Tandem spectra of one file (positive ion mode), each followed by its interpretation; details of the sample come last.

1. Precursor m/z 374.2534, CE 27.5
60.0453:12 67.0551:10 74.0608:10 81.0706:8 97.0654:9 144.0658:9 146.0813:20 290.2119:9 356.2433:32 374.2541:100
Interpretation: Ion C19H36NO6+, likely [M+H]+ of C19H35NO6; structure open.
Assigned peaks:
- m/z 60.0453 C2H6NO+
- m/z 67.0551 C5H7+
- m/z 74.0608 C3H8NO+
- m/z 81.0706 C6H9+
- m/z 97.0654 C6H9O+
- m/z 144.0658 C6H10NO3+
- m/z 146.0813 C6H12NO3+
- m/z 290.2119 C18H28NO2+ (loss of CH8O4)
- m/z 356.2433 C19H34NO5+ (loss of H2O)
- m/z 374.2541 C19H36NO6+ (precursor)

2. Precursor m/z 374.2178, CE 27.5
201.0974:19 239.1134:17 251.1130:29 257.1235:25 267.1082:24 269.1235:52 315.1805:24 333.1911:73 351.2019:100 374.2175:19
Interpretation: Unknown.

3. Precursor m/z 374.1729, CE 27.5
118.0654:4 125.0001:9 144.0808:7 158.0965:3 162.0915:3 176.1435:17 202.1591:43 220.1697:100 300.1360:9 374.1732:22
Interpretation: By mass alone: 144.0808 C10H10N+. Formula candidates: C17H29NO6P+ (95% of fragment height).

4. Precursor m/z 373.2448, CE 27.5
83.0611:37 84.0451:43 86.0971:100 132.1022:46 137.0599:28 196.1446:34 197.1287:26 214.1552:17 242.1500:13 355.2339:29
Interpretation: [M+H]+ of C17H32N4O5; a weak lead is Gln-Leu-Ile, CCC(C)C(NC(=O)C(CC(C)C)NC(=O)C(N)CCC(N)=O)C(=O)O or something close to it.
Assigned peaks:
- m/z 83.0611 C4H7N2+
- m/z 84.0451 C4H6NO+
- m/z 86.0971 C5H12N+
- m/z 132.1022 C6H14NO2+
- m/z 137.0599 C8H9O2+
- m/z 196.1446 C10H18N3O+
- m/z 197.1287 C10H17N2O2+
- m/z 214.1552 C10H20N3O2+
- m/z 242.1500 C11H20N3O3+
Possible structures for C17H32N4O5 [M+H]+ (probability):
- Gln-Ile-Leu, CCC(C)C(NC(=O)C(N)CCC(N)=O)C(=O)NC(CC(C)C)C(=O)O 8%
- Gln-Leu-Ile, CCC(C)C(NC(=O)C(CC(C)C)NC(=O)C(N)CCC(N)=O)C(=O)O 5%
- Gln-Leu-Leu, CC(C)CC(NC(=O)C(CC(C)C)NC(=O)C(N)CCC(N)=O)C(=O)O 5%
- not listed 82%

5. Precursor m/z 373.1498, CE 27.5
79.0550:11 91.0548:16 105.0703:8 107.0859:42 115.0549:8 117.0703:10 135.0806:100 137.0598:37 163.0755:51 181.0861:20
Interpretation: Ion C17H25O9+, likely [M+H]+ of C17H24O9; structure open.
Assigned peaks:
- m/z 79.0550 C6H7+
- m/z 91.0548 C7H7+
- m/z 105.0703 C8H9+
- m/z 107.0859 C8H11+
- m/z 115.0549 C9H7+
- m/z 117.0703 C9H9+
- m/z 135.0806 C9H11O+
- m/z 137.0598 C8H9O2+
- m/z 163.0755 C10H11O2+
- m/z 181.0861 C10H13O3+

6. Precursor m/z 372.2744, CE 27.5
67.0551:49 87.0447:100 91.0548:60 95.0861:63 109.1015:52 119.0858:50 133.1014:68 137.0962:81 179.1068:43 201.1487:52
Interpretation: Ion C20H38NO5+, likely [M+NH4]+ of C20H34O5; structure open.
Assigned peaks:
- m/z 67.0551 C5H7+
- m/z 87.0447 C4H7O2+
- m/z 91.0548 C7H7+
- m/z 95.0861 C7H11+
- m/z 109.1015 C8H13+
- m/z 119.0858 C9H11+
- m/z 133.1014 C10H13+
- m/z 137.0962 C9H13O+
- m/z 179.1068 C11H15O2+
- m/z 201.1487 C11H21O3+

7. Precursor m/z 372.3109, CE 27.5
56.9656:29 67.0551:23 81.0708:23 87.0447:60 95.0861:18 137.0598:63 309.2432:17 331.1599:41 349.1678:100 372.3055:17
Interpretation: Tentative composition C21H42NO4+.
Assigned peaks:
- m/z 67.0551 C5H7+
- m/z 81.0708 C6H9+
- m/z 87.0447 C4H7O2+
- m/z 95.0861 C7H11+
- m/z 137.0598 C8H9O2+
- m/z 309.2432 C19H33O3+ (loss of C2H9NO)

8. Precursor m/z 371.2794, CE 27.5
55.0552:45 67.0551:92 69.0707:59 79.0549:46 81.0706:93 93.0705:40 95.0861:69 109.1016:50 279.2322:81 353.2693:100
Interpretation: Ion C21H39O5+, likely [M+H]+ of C21H38O5; structure open.
Assigned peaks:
- m/z 55.0552 C4H7+
- m/z 67.0551 C5H7+
- m/z 69.0707 C5H9+
- m/z 79.0549 C6H7+
- m/z 81.0706 C6H9+
- m/z 93.0705 C7H9+
- m/z 95.0861 C7H11+
- m/z 109.1016 C8H13+
- m/z 279.2322 C18H31O2+ (loss of C3H8O3)
- m/z 353.2693 C21H37O4+ (loss of H2O)

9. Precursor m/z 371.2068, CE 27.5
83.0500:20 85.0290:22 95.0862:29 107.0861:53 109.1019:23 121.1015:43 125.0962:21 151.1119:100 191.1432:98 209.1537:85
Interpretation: Precursor loses C6H10O5 to 209.1537, C6H12O6 to 191.1432. By mass alone: 151.1119 C10H15O+, 125.0962 C8H13O+, 121.1015 C9H13+, 109.1019 C8H13+, 107.0861 C8H11+, 95.0862 C7H11+, 85.0290 C4H5O2+.

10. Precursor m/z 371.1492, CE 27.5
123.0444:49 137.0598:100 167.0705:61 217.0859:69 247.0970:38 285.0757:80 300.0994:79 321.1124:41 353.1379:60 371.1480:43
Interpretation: [M+H-H2O]+ of C21H24O7; best candidate, uncertain: Medioresil, COc1cc(C2OCC3C(c4cc(OC)c(O)c(OC)c4)OCC23)ccc1O.
Assigned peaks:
- m/z 123.0444 C7H7O2+
- m/z 137.0598 C8H9O2+
- m/z 167.0705 C9H11O3+
- m/z 217.0859 C13H13O3+
- m/z 247.0970 C14H15O4+
- m/z 285.0757 C16H13O5+ (loss of C5H10O)
- m/z 300.0994 C17H16O5+•
- m/z 321.1124 C20H17O4+ (loss of CH6O2)
- m/z 371.1480 C21H23O6+ (precursor)
Possible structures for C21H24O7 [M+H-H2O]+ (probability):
- Medioresil, COc1cc(C2OCC3C(c4cc(OC)c(O)c(OC)c4)OCC23)ccc1O 52%
- not listed 48%

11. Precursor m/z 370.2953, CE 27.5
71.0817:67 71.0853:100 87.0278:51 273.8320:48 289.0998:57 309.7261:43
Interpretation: Ion formula C21H40NO4+; adduct and structure open. Some main peaks are unassigned, so the spectrum may be mixed.

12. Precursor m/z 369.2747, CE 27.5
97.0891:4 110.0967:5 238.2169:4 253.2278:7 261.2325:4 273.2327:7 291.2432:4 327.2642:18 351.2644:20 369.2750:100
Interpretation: Ion C20H37N2O4+, likely [M+H]+ of C20H36N2O4; structure open.
Assigned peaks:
- m/z 110.0967 C7H12N+
- m/z 238.2169 C15H28NO+
- m/z 253.2278 C15H29N2O+
- m/z 261.2325 C17H29N2+
- m/z 273.2327 C18H29N2+ (loss of C2H8O4)
- m/z 291.2432 C18H31N2O+ (loss of C2H6O3)
- m/z 327.2642 C18H35N2O3+ (loss of C2H2O)
- m/z 351.2644 C20H35N2O3+ (loss of H2O)
- m/z 369.2750 C20H37N2O4+ (precursor)
Possible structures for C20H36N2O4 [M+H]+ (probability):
- CC(=O)N1C(CO)C(O)C(O)C1CCCCCCCCC1=NCCCC1 (in silico) 13%
- not listed 87%

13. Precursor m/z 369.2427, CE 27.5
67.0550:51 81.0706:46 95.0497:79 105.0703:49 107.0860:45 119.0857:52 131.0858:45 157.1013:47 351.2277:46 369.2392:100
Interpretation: By mass alone: 157.1013 C12H13+, 131.0858 C10H11+, 119.0857 C9H11+, 107.0860 C8H11+, 105.0703 C8H9+, 95.0497 C6H7O+, 81.0706 C6H9+.

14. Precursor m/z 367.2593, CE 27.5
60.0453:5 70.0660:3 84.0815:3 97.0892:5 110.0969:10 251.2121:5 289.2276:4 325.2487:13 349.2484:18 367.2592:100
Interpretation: Ion C20H35N2O4+, likely [M+H]+ of C20H34N2O4; structure open.
Assigned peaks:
- m/z 60.0453 C2H6NO+
- m/z 70.0660 C4H8N+
- m/z 84.0815 C5H10N+
- m/z 110.0969 C7H12N+
- m/z 251.2121 C15H27N2O+
- m/z 289.2276 C18H29N2O+ (loss of C2H6O3)
- m/z 325.2487 C18H33N2O3+ (loss of C2H2O)
- m/z 367.2592 C20H35N2O4+ (precursor)

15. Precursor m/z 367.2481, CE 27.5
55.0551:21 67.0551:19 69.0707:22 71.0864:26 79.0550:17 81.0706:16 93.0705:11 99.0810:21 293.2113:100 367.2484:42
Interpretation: Tentative composition C21H35O5+.
Assigned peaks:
- m/z 55.0551 C4H7+
- m/z 67.0551 C5H7+
- m/z 69.0707 C5H9+
- m/z 71.0864 C5H11+
- m/z 79.0550 C6H7+
- m/z 81.0706 C6H9+
- m/z 93.0705 C7H9+
- m/z 99.0810 C6H11O+
- m/z 293.2113 C18H29O3+ (loss of C3H6O2)
- m/z 367.2484 C21H35O5+ (precursor)

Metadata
Species named by the depositors: Broussonetia papyrifera
Acquired on: Q Exactive
Project: Reference metabolome of Broussonetia papyrifera, several tissues, redundant spectra removed
